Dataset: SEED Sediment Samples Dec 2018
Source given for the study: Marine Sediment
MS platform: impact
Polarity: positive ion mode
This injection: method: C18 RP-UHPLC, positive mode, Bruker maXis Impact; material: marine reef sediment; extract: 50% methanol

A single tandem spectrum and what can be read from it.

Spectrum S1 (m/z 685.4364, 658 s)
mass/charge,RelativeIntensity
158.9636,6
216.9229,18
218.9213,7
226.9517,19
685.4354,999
The ion is C42H63NaO4P+. This ion alone may not settle the call.
